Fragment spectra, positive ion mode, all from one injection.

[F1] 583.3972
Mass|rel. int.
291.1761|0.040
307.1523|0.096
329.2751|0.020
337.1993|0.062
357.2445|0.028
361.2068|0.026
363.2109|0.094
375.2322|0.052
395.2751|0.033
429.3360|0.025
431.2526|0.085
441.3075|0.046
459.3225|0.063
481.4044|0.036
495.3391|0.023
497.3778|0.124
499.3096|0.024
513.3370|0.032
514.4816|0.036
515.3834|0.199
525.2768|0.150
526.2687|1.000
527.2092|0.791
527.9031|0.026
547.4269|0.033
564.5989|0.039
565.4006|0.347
Best ion formula, uncertain: C36H55O6+. A better scan would help confirm this. Some main peaks are unassigned, so the spectrum may be mixed. RT 8.1 min.

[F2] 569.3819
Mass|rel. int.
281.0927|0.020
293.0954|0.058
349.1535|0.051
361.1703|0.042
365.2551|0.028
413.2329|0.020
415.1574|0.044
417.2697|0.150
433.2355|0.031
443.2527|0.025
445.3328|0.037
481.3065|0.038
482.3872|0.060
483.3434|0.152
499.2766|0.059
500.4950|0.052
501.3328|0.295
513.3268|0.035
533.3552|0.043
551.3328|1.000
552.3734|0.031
The ion is C35H53O6+. A better scan would help confirm this. Some main peaks are unassigned, so the spectrum may be mixed. RT 8.1 min.

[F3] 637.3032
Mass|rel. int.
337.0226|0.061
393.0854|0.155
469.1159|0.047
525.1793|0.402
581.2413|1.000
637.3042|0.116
Candidate ion formulas, none certain: C29H49O15+ (96% of fragment height). The first would be C29H48O15 as [M+H]+. Under C29H49O15+: peaks explained: 581.2413 C25H41O15+, 525.1793 C21H33O15+, 469.1159 C17H25O15+, 393.0854 C11H21O15+, 337.0226 C7H13O15+. Neutral losses: C4H8 to 581.2413. RT 8.1 min.

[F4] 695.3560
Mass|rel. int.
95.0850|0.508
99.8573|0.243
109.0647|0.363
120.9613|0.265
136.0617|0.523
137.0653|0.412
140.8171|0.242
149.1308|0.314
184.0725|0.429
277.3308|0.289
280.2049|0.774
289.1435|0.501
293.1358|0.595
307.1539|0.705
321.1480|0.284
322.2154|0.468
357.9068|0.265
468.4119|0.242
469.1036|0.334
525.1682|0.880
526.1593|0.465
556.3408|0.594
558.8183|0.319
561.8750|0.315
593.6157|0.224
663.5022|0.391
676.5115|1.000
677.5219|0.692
By mass alone: 109.0647 C7H9O+, 95.0850 C7H11+. RT 8.2 min.

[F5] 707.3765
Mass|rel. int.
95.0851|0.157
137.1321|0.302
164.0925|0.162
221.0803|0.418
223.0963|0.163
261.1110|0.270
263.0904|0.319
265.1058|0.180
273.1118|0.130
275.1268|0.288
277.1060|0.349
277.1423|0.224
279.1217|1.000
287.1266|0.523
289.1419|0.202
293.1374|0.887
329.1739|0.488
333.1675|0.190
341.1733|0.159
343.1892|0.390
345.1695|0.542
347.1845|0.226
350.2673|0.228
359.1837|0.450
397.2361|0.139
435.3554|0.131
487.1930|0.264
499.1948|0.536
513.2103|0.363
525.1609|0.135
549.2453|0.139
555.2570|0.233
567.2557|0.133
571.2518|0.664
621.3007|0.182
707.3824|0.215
Candidate ion formulas, none certain: C41H55O10+ (96% of fragment height). The first would be C41H54O10 as [M+H]+. Under C41H55O10+: fragments: 621.3007 C36H45O9+, 571.2518 C31H39O10+, 567.2557 C32H39O9+, 555.2570 C31H39O9+, 549.2453 C32H37O8+, 513.2103 C28H33O9+, 499.1948 C27H31O9+, 487.1930 C26H31O9+, 397.2361 C25H33O4+, 359.1837 C21H27O5+, 347.1845 C20H27O5+, 345.1695 C20H25O5+, 343.1892 C21H27O4+, 341.1733 C21H25O4+, 333.1675 C19H25O5+, 329.1739 C20H25O4+, 293.1374 C16H21O5+, 289.1419 C17H21O4+, 287.1266 C17H19O4+, 279.1217 C15H19O5+, 277.1423 C16H21O4+, 277.1060 C15H17O5+, 275.1268 C16H19O4+, 273.1118 C16H17O4+, 265.1058 C14H17O5+, 263.0904 C14H15O5+, 261.1110 C15H17O4+, 223.0963 C12H15O4+, 221.0803 C12H13O4+, 137.1321 C10H17+, 95.0851 C7H11+. RT 8.2 min.

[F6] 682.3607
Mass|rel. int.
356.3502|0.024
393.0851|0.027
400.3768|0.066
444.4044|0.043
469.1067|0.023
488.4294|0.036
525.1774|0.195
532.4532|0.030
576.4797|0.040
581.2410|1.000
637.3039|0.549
Candidate ion formulas, none certain: C31H56NO15+ (80% of fragment height). Under C31H56NO15+: assigned ions: 637.3039 C29H49O15+, 581.2410 C25H41O15+, 525.1774 C21H33O15+, 400.3768 C24H50NO3+. Neutral losses: C2H7N to 637.3039. RT 8.2 min.

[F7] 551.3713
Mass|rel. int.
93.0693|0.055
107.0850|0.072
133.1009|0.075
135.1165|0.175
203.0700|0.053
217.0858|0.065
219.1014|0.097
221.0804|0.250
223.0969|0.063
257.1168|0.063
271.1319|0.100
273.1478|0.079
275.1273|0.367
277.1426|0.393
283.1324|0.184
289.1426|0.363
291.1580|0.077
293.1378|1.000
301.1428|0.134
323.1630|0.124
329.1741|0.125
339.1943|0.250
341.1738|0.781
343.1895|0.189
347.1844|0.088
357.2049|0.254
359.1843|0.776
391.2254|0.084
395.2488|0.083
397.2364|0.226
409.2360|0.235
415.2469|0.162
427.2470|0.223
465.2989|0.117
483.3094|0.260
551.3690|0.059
Best ion formula, uncertain: C35H51O5+. Class: Prenol lipids. Estimated probability 0.76. RT 8.2 min.
Peaks: 93.0693 C7H9+; 107.0850 C8H11+; 133.1009 C10H13+; 135.1165 C10H15+; 203.0700 C12H11O3+; 217.0858 C13H13O3+; 219.1014 C13H15O3+; 221.0804 C12H13O4+; 257.1168 C16H17O3+; 271.1319 C17H19O3+; 273.1478 C17H21O3+; 275.1273 C16H19O4+; 277.1426 C16H21O4+; 283.1324 C18H19O3+; 289.1426 C17H21O4+; 291.1580 C17H23O4+; 293.1378 C16H21O5+; 301.1428 C18H21O4+; 323.1630 C21H23O3+; 329.1741 C20H25O4+; 339.1943 C22H27O3+; 341.1738 C21H25O4+; 343.1895 C21H27O4+; 347.1844 C20H27O5+; 357.2049 C22H29O4+; 359.1843 C21H27O5+; 391.2254 C26H31O3+; 397.2364 C25H33O4+; 409.2360 C26H33O4+; 415.2469 C25H35O5+; 427.2470 C26H35O5+; 465.2989 C30H41O4+ (loss of C5H10O); 483.3094 C30H43O5+ (loss of C5H8); 551.3690 precursor

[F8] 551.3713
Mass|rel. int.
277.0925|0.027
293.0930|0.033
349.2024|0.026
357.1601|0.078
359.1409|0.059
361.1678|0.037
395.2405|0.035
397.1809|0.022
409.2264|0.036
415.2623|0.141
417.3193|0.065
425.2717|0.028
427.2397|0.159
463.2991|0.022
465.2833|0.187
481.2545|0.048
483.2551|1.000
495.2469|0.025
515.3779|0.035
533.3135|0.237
Best ion formula, uncertain: C35H51O5+. A better scan would help confirm this. Some main peaks are unassigned, so the spectrum may be mixed. RT 8.2 min.

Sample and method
Source given for the study: soil microbial community
MS platform: LTQ Orbitrap Velos Pro
Sample: material: arid grassland soil; time: 20 min after wet-up; method: LC-MS/MS positive mode, reversed-phase lipidomics; treatment: rewetting with water to 19% gravimetric water
Dataset: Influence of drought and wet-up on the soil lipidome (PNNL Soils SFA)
